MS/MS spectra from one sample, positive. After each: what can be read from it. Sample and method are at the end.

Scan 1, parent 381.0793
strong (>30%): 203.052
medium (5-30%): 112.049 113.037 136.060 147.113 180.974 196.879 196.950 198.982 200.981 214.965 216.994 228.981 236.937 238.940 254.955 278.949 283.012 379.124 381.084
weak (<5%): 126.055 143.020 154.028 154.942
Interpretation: Likely inorganic or metal-containing ion. A better scan would help confirm this. Retention 0.3 min.

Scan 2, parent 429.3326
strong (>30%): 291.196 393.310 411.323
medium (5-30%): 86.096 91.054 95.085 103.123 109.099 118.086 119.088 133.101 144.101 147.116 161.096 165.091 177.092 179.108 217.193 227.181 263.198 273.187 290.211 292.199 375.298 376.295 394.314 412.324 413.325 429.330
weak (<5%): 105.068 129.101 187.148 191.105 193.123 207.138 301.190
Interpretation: Likely formula C23H44N2O5 ([M+H]+, ion C23H45N2O5+). Retention 4.5 min.

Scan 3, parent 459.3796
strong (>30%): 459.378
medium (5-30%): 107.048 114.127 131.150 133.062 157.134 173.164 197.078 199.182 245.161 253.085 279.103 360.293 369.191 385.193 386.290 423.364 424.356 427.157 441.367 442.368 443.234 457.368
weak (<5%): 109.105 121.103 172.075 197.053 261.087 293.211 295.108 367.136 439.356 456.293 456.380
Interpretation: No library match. Formula: undetermined. Precursor loses H2O to 441.367. Small ions: 114.127 C7H16N+. Retention 4.5 min.

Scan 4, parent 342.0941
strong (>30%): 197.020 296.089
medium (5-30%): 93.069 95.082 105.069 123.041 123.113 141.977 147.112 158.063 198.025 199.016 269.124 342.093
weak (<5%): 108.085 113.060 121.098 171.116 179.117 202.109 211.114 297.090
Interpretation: Likely formula C14H19N3O3S2 ([M+H]+, ion C14H20N3O3S2+). Likely class: Carboxylic acids and derivatives. Retention 4.6 min.
Chance of each structure for C14H19N3O3S2 [M+H]+: CCc1nc(C2=NC(C(=O)NC(C(=O)O)C(C)C)CS2)cs1 (in silico): 0.11; other: 0.89
Assigned peaks: 93.069 C7H9+; 105.069 C8H9+; 113.060 C6H9O2+; 141.977 C5H4NS2+; 147.112 C6H15N2O2+ (C8H5NOS2 lost); 158.063 C7H12NOS+ (C7H8N2O2S lost); 171.116 C13H15+ (CH5N3O3S2 lost); 179.117 C10H15N2O+ (C4H5NO2S2 lost); 197.020 C8H9N2S2+ (C6H11NO3 lost); 199.016 C7H7N2O3S+ (C7H13NS lost); 211.114 C12H19OS+ (C2HN3O2S lost); 296.089 C13H18N3OS2+ (CH2O2 lost); 342.093 C14H20N3O3S2+ (precursor)

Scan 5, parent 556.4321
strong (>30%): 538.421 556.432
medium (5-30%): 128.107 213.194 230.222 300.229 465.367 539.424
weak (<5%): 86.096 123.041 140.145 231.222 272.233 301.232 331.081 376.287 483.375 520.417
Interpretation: Likely formula C30H57N3O6 ([M+H]+, ion C30H58N3O6+). Retention 4.7 min.
Assigned peaks: 86.096 C5H12N+; 128.107 C7H14NO+; 213.194 C12H25N2O+; 465.367 C27H49N2O4+ (C3H9NO2 lost); 483.375 C27H51N2O5+ (C3H7NO lost); 538.421 C30H56N3O5+ (H2O lost); 556.432 C30H58N3O6+ (precursor)

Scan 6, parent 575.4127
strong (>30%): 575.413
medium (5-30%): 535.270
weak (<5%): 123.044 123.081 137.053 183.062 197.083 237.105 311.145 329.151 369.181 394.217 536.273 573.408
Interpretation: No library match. Formula: undetermined. Small ions: 123.081 C8H11O+. Retention 7.5 min.

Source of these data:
Organism: Ceratotherium simum simum
Mass spectrometer: maXis
Preparation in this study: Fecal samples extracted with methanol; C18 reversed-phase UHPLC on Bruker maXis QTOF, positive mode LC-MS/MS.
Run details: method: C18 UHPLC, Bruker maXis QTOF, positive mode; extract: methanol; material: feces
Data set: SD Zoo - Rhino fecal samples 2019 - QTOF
